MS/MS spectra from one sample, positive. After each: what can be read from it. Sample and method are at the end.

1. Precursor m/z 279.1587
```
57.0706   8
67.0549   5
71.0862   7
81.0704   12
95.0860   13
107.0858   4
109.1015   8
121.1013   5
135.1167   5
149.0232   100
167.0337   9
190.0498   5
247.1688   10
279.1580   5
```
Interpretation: Ion C16H23O4+, likely [M+H]+ of C16H22O4; structure open. Likely class: Benzene and substituted derivatives. Eluted at 10.1 min.
Assigned peaks: 279.1580: C16H23O4+ precursor; 167.0337: C8H7O4+ (loss of C8H16); 149.0232: C8H5O3+ (loss of C8H18O); 135.1167: C10H15+ (loss of C6H8O4); 121.1013: C9H13+ (loss of C7H10O4); 109.1015: C8H13+ (loss of C8H10O4); 107.0858: C8H11+ (loss of C8H12O4); 95.0860: C7H11+ (loss of C9H12O4); 81.0704: C6H9+ (loss of C10H14O4); 71.0862: C5H11+; 67.0549: C5H7+; 57.0706: C4H9+
Chance of each structure for C16H22O4 [M+H]+: MEHP, CCCCC(CC)COC(=O)c1ccccc1C(=O)O (0.30); Dibutyl phthalate, CCCCOC(=O)c1ccccc1C(=O)OCCCC (0.08); Octyl hydrogen phthalate, CCCCCCCCOC(=O)c1ccccc1C(=O)O (0.08); something else (0.54)

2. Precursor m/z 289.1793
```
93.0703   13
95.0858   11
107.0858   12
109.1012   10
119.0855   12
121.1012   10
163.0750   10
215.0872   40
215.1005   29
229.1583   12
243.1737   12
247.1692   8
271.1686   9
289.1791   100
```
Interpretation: The ion is C18H25O3+. Eluted at 10.3 min.
Assigned peaks: 289.1791: C18H25O3+ precursor; 247.1692: C16H23O2+ (loss of C2H2O); 243.1737: C17H23O+ (loss of CH2O2); 229.1583: C16H21O+ (loss of C2H4O2); 163.0750: C10H11O2+ (loss of C8H14O); 121.1012: C9H13+ (loss of C9H12O3); 119.0855: C9H11+ (loss of C9H14O3); 109.1012: C8H13+ (loss of C10H12O3); 107.0858: C8H11+ (loss of C10H14O3); 95.0858: C7H11+ (loss of C11H14O3); 93.0703: C7H9+ (loss of C11H16O3)

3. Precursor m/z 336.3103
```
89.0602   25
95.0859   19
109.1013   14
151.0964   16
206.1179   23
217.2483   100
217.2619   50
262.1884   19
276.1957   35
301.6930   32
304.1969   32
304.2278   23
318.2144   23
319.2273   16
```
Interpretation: Best ion formula, uncertain: C18H42NO4+. This spectrum alone may not be enough to confirm it. Eluted at 10.1 min.

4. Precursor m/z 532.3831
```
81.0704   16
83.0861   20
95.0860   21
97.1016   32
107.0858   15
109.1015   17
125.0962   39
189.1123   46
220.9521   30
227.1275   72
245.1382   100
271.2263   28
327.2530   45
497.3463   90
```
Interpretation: Best ion formula, uncertain: C28H54NO8+. Eluted at 10.4 min.
Assigned peaks: 327.2530: C19H35O4+; 271.2263: C16H31O3+; 245.1382: C12H21O5+; 227.1275: C12H19O4+; 189.1123: C9H17O4+; 125.0962: C8H13O+; 109.1015: C8H13+; 107.0858: C8H11+; 97.1016: C7H13+; 95.0860: C7H11+; 83.0861: C6H11+; 81.0704: C6H9+

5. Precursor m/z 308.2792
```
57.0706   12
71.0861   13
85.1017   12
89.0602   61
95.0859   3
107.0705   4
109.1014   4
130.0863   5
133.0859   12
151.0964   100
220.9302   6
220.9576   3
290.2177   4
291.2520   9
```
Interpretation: Tentatively 2-[2-(2-decoxyethoxy)ethoxy]ethanol, CCCCCCCCCCOCCOCCOCCO or a related isomer (C16H34O4, [M+NH4]+). Likely class: Organooxygen compounds. Eluted at 10.0 min.
Assigned peaks: 151.0964: C6H15O4+ (loss of C10H23N); 107.0705: C4H11O3+; 85.1017: C6H13+; 71.0861: C5H11+; 57.0706: C4H9+
Chance of each structure for C16H34O4 [M+NH4]+: 2-[2-(2-decoxyethoxy)ethoxy]ethanol, CCCCCCCCCCOCCOCCOCCO (0.53); 2-[2-[2-(8-methylnonoxy)ethoxy]ethoxy]ethanol, CC(C)CCCCCCCOCCOCCOCCO (0.11); something else (0.36)

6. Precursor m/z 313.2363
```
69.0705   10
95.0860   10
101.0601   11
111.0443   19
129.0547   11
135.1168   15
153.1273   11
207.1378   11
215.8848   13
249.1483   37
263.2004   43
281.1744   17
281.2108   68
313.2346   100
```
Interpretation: Precursor loses CH4O to 281.2108. Small ions: 153.1273 C10H17O+, 135.1168 C10H15+, 129.0547 C6H9O3+, 111.0443 C6H7O2+, 101.0601 C5H9O2+, 95.0860 C7H11+. No formula scored well. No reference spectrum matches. Eluted at 10.1 min.

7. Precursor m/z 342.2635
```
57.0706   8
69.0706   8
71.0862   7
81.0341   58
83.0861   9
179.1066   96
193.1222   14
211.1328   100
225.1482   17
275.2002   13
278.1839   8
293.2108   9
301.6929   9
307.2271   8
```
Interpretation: A weak lead: FA 18:3;O2 methyl ester, C19H32O4, [M+NH4]+. Eluted at 10.3 min.
Assigned peaks: 307.2271: C19H31O3+ (loss of H2O + NH3); 293.2108: C18H29O3+ (loss of CH7NO); 275.2002: C18H27O2+ (loss of CH9NO2); 225.1482: C13H21O3+ (loss of C6H15NO); 211.1328: C12H19O3+ (loss of C7H17NO); 179.1066: C11H15O2+ (loss of C8H21NO2); 83.0861: C6H11+; 81.0341: C5H5O+; 71.0862: C5H11+; 69.0706: C5H9+; 57.0706: C4H9+

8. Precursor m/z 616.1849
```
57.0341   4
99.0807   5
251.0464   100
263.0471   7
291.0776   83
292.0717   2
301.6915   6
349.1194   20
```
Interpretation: Tentatively CC(COP(=O)(Oc1ccccc1)Oc1ccccc1)OC(C)COP(=O)(Oc1ccccc1)Oc1ccccc1 or a related isomer (C30H32O9P2, [M+NH4]+). Likely class: Organic phosphoric acids and derivatives. Eluted at 10.2 min.
Assigned peaks: 349.1194: C18H22O5P+; 291.0776: C15H16O4P+; 263.0471: C13H12O4P+; 251.0464: C12H12O4P+; 99.0807: C6H11O+; 57.0341: C3H5O+
Chance of each structure for C30H32O9P2 [M+NH4]+: CC(COP(=O)(Oc1ccccc1)Oc1ccccc1)OC(C)COP(=O)(Oc1ccccc1)Oc1ccccc1 (0.11); O=P(OCCCOCCCOP(=O)(Oc1ccccc1)Oc1ccccc1)(Oc1ccccc1)Oc1ccccc1 (in silico) (0.08); CC(COCC(C)OP(=O)(Oc1ccccc1)Oc1ccccc1)OP(=O)(Oc1ccccc1)Oc1ccccc1 (in silico) (0.07); something else (0.74)

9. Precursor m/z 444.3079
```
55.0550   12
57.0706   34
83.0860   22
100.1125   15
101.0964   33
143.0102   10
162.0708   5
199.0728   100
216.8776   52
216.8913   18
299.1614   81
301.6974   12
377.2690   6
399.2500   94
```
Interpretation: Ion C20H47NO7P+, likely [M+NH4]+ of C20H43O7P; structure open. Eluted at 10.1 min.
Assigned peaks: 399.2500: C18H40O7P+ (loss of C2H7N); 299.1614: C12H28O6P+ (loss of C8H19NO); 199.0728: C6H16O5P+; 143.0102: C2H8O5P+; 101.0964: C6H13O+; 83.0860: C6H11+; 57.0706: C4H9+; 55.0550: C4H7+

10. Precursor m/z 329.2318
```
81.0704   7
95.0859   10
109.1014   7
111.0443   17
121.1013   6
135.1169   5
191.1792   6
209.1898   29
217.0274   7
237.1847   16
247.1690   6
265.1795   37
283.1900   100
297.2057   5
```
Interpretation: Ion C18H33O5+, likely [M+H]+ of C18H32O5; structure open. Eluted at 10.2 min.
Assigned peaks: 297.2057: C17H29O4+ (loss of CH4O); 283.1900: C16H27O4+ (loss of C2H6O); 265.1795: C16H25O3+ (loss of C2H8O2); 247.1690: C16H23O2+ (loss of C2H10O3); 237.1847: C15H25O2+ (loss of C3H8O3); 209.1898: C14H25O+ (loss of C4H8O4); 191.1792: C14H23+ (loss of C4H10O5); 135.1169: C10H15+ (loss of C8H18O5); 121.1013: C9H13+; 111.0443: C6H7O2+; 109.1014: C8H13+; 95.0859: C7H11+; 81.0704: C6H9+

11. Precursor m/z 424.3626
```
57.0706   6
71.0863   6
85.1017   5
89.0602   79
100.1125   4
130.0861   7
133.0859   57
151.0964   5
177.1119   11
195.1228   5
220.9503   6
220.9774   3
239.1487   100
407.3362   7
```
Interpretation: [M+NH4]+ of C22H46O6; probably Laureth-5, CCCCCCCCCCCCOCCOCCOCCOCCOCCO or a near isomer. Likely class: Organooxygen compounds. Eluted at 10.4 min.
Assigned peaks: 407.3362: C22H47O6+ (loss of NH3); 239.1487: C10H23O6+ (loss of C12H27N); 195.1228: C8H19O5+; 151.0964: C6H15O4+; 85.1017: C6H13+; 71.0863: C5H11+; 57.0706: C4H9+
Chance of each structure for C22H46O6 [M+NH4]+: Laureth-5, CCCCCCCCCCCCOCCOCCOCCOCCOCCO (0.78); something else (0.22)

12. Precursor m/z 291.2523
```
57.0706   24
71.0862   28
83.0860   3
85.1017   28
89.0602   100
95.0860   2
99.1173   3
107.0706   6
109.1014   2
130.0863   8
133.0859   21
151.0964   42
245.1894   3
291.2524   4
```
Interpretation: [M+H]+ of C16H34O4; probably 2-[2-(2-decoxyethoxy)ethoxy]ethanol, CCCCCCCCCCOCCOCCOCCO or a near isomer. Likely class: Organooxygen compounds. Eluted at 10.1 min.
Assigned peaks: 291.2524: C16H35O4+ precursor; 151.0964: C6H15O4+ (loss of C10H20); 107.0706: C4H11O3+ (loss of C12H24O); 85.1017: C6H13+; 71.0862: C5H11+; 57.0706: C4H9+
Chance of each structure for C16H34O4 [M+H]+: 2-[2-(2-decoxyethoxy)ethoxy]ethanol, CCCCCCCCCCOCCOCCOCCO (0.72); something else (0.28)

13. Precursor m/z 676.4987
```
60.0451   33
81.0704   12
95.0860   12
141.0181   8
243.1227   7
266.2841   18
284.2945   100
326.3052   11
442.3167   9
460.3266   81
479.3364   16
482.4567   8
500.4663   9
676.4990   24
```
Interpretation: Ion C36H70NO10+, likely [M+H]+ of C36H69NO10; structure open. Eluted at 10.4 min.
Assigned peaks: 676.4990: C36H70NO10+ precursor; 482.4567: C30H60NO3+ (loss of C6H10O7); 460.3266: C24H46NO7+; 442.3167: C24H44NO6+; 326.3052: C20H40NO2+; 284.2945: C18H38NO+; 266.2841: C18H36N+; 243.1227: C12H19O5+; 141.0181: C6H5O4+; 95.0860: C7H11+; 81.0704: C6H9+; 60.0451: C2H6NO+

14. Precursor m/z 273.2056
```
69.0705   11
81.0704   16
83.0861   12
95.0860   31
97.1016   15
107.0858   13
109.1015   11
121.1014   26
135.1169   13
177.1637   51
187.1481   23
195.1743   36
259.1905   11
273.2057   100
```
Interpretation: Tentatively 14-methoxy-14-oxotetradecanoic acid, COC(=O)CCCCCCCCCCCCC(=O)O or a related isomer (C15H28O4, [M+H]+). Likely class: Fatty Acyls. Eluted at 10.0 min.
Assigned peaks: 273.2057: C15H29O4+ precursor; 259.1905: C14H27O4+ (loss of CH2); 195.1743: C13H23O+ (loss of C2H6O3); 187.1481: C14H19+ (loss of CH10O4); 177.1637: C13H21+ (loss of C2H8O4); 135.1169: C10H15+ (loss of C5H14O4); 121.1014: C9H13+ (loss of C6H16O4); 109.1015: C8H13+ (loss of C7H16O4); 107.0858: C8H11+ (loss of C7H18O4); 97.1016: C7H13+ (loss of C8H16O4); 95.0860: C7H11+ (loss of C8H18O4); 83.0861: C6H11+ (loss of C9H18O4); 81.0704: C6H9+ (loss of C9H20O4); 69.0705: C5H9+
Chance of each structure for C15H28O4 [M+H]+: 14-methoxy-14-oxotetradecanoic acid, COC(=O)CCCCCCCCCCCCC(=O)O (0.43); Pentadecanedioic acid, O=C(O)CCCCCCCCCCCCCC(=O)O (0.06); something else (0.51)

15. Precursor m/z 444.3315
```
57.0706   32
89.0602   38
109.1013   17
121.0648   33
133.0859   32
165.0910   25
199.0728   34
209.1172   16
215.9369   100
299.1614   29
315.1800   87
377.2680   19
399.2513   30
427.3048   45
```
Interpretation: Ion C24H46NO6+, likely [M+NH4]+ of C24H42O6; structure open. Eluted at 10.1 min.
Assigned peaks: 427.3048: C24H43O6+ (loss of NH3); 315.1800: C16H27O6+ (loss of C8H19N); 209.1172: C12H17O3+; 165.0910: C10H13O2+; 121.0648: C8H9O+; 109.1013: C8H13+; 57.0706: C4H9+
Chance of each structure for C24H42O6 [M+NH4]+: CC(C)(C)CC(C)(C)c1ccc(OCCOCCOCCOCCOCCO)cc1 (0.40); something else (0.60)

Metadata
Source given for the study: Synechococcus and Environmental
Acquired on: Q-Exactive HF
Preparation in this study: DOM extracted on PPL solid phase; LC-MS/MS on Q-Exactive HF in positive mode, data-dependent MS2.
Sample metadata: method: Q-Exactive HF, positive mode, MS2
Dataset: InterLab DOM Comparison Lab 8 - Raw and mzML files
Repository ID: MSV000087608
